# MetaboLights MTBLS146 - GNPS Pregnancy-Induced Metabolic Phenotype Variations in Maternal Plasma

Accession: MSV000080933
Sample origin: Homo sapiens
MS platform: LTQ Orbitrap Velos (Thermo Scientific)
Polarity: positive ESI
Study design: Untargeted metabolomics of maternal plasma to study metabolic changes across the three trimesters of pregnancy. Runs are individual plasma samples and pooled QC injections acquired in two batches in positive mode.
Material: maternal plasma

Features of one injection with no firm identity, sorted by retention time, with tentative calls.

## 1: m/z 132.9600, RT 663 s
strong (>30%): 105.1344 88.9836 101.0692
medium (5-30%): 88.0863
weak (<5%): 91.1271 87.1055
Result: Likely inorganic or metal-containing ion. A better scan would help confirm this.

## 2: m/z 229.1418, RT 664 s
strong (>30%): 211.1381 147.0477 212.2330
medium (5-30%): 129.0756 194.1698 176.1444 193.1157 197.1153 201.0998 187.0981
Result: Ion formula probably C12H21O4+. Some main peaks are unassigned, so the spectrum may be mixed.

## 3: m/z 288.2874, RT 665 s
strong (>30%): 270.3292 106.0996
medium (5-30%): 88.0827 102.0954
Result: Ion formula probably C17H38NO2+. A better scan would help confirm this. Some main peaks are unassigned, so the spectrum may be mixed.

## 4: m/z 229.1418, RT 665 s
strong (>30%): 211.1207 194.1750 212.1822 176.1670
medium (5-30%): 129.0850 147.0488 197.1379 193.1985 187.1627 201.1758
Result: Ion formula probably C12H21O4+. A better scan would help confirm this. Some main peaks are unassigned, so the spectrum may be mixed.

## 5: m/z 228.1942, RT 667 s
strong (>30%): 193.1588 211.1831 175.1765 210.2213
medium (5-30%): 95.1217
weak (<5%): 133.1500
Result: The ion is C13H26NO2+. A better scan would help confirm this. Some main peaks are unassigned, so the spectrum may be mixed.

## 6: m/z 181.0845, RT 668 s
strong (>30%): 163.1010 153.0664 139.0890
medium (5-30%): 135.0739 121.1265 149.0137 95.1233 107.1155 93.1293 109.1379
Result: Ion formula probably C10H13O3+. A better scan would help confirm this. Some main peaks are unassigned, so the spectrum may be mixed.

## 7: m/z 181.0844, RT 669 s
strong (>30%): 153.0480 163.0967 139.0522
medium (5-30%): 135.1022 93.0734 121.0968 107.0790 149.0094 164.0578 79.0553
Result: Ion formula probably C10H13O3+. A better scan would help confirm this. Some main peaks are unassigned, so the spectrum may be mixed.

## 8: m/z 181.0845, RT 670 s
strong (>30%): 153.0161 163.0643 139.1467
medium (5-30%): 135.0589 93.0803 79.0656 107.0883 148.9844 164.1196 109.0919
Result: Ion formula probably C10H13O3+. A better scan would help confirm this. Some main peaks are unassigned, so the spectrum may be mixed.

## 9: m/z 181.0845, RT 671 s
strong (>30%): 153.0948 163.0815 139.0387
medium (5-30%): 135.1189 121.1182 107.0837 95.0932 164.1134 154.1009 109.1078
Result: Ion formula probably C10H13O3+. A better scan would help confirm this. Some main peaks are unassigned, so the spectrum may be mixed.

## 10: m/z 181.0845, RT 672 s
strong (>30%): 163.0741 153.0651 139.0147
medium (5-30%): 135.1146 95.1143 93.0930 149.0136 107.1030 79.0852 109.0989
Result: Ion formula probably C10H13O3+. A better scan would help confirm this. Some main peaks are unassigned, so the spectrum may be mixed.

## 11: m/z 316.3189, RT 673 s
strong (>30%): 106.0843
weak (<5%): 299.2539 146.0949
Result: Ion formula probably C19H42NO2+. A better scan would help confirm this. Some main peaks are unassigned, so the spectrum may be mixed.

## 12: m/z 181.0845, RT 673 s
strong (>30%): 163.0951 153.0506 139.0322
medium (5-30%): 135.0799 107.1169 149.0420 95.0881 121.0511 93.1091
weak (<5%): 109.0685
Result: Ion formula probably C10H13O3+. A better scan would help confirm this. Some main peaks are unassigned, so the spectrum may be mixed.

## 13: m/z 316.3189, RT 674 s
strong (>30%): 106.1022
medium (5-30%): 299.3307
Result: Ion formula probably C19H42NO2+. A better scan would help confirm this. Some main peaks are unassigned, so the spectrum may be mixed.

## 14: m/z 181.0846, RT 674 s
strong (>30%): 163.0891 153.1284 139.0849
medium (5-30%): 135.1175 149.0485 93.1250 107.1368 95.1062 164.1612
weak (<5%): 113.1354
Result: Ion formula probably C10H13O3+. A better scan would help confirm this. Some main peaks are unassigned, so the spectrum may be mixed.

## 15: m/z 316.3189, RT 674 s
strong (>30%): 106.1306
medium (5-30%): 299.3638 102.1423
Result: Ion formula probably C19H42NO2+. A better scan would help confirm this. Some main peaks are unassigned, so the spectrum may be mixed.
